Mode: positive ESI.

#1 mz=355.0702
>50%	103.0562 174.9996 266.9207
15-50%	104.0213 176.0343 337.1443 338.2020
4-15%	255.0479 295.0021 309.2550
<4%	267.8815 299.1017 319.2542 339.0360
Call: Reads as siloxane background ion. This scan alone may not settle the call. Estimated probability 0.93. RT = 32.8 min

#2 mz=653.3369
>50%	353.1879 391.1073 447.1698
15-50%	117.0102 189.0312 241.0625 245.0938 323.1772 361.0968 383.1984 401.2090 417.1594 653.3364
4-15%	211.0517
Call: Tentative composition C34H55O8P2+. Estimated probability 0.57. RT = 33.0 min.
Assigned peaks: 189.0312: C7H10O4P+ | 211.0517: C10H12O3P+ | 241.0625: C11H14O4P+ | 245.0938: C11H18O4P+ | 323.1772: C18H28O3P+ | 353.1879: C19H30O4P+ | 361.0968: C15H23O6P2+ | 383.1984: C20H32O5P+ | 391.1073: C16H25O7P2+ | 417.1594: C19H31O6P2+ | 447.1698: C20H33O7P2+ | 653.3364: C34H55O8P2+ precursor

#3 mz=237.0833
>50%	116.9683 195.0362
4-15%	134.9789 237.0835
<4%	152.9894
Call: Reads as calcium adduct ion (CaC8H21O3S+). Estimated probability 0.93. RT = 33.2 min

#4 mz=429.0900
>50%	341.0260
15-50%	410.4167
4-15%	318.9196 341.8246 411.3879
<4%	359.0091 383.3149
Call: Reads as siloxane background ion. This scan alone may not settle the call. Estimated probability 0.93. RT = 33.4 min

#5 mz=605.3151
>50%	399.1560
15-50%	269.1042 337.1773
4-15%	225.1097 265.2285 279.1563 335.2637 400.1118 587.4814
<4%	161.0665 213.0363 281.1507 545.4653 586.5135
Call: Tentative composition C33H51O6P2+. This scan alone may not settle the call. RT = 33.5 min

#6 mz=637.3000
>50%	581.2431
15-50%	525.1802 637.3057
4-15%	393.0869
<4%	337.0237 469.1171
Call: No formula scored well. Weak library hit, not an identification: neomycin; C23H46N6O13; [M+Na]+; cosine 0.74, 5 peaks. RT = 34.2 min

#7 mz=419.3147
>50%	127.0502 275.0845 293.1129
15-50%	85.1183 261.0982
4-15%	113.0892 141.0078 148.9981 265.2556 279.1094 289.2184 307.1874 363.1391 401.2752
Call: Ion formula C26H43O4+; adduct and structure open. This scan alone may not settle the call. Some main peaks are unassigned, so the spectrum may be mixed. RT = 34.5 min

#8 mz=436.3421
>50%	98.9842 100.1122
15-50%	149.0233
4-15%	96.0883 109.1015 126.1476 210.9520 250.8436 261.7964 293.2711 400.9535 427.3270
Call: Fragments with one fitting formula: 109.1015 C8H13+, 100.1122 C6H14N+. No formula scored well. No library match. RT = 34.8 min

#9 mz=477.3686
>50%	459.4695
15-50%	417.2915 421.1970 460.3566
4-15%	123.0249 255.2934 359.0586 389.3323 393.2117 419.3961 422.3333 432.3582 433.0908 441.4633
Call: Tentative composition C28H49N2O4+. This scan alone may not settle the call. Some main peaks are unassigned, so the spectrum may be mixed. RT = 34.9 min

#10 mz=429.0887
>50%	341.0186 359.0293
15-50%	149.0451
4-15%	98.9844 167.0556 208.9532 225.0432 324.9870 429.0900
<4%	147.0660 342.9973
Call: Reads as siloxane background ion. Estimated probability 0.95. RT = 35.0 min

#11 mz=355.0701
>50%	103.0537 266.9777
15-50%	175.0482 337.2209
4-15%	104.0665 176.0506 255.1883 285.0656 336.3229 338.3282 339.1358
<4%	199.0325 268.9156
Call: Reads as siloxane background ion. This scan alone may not settle the call. Estimated probability 0.93. RT = 35.0 min

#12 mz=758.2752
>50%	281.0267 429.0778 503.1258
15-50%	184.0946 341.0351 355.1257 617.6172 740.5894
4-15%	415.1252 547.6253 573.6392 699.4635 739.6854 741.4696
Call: Reads as siloxane background ion. This scan alone may not settle the call. Estimated probability 0.93. RT = 35.1 min

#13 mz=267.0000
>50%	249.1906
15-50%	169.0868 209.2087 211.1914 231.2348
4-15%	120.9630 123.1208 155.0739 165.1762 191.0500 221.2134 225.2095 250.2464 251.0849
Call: Reads as inorganic or metal-containing ion. This scan alone may not settle the call. Estimated probability 0.78. RT = 35.2 min

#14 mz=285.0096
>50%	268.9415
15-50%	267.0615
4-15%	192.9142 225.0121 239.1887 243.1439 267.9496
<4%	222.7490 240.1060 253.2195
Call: Reads as inorganic or metal-containing ion. This scan alone may not settle the call. Estimated probability 0.78. RT = 35.2 min

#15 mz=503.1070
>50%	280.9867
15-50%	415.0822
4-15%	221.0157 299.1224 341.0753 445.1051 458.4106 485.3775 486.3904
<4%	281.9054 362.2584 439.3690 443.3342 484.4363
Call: Reads as siloxane background ion. This scan alone may not settle the call. Estimated probability 0.93. RT = 35.5 min

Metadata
Sample origin: Mus musculus
Instrument: LTQ Orbitrap Velos
Material: lung
Time: 4 days
Method: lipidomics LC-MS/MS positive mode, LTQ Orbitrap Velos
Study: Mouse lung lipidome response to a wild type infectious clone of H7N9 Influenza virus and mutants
Keywords: omics, lipidomics, H7N9
Accession: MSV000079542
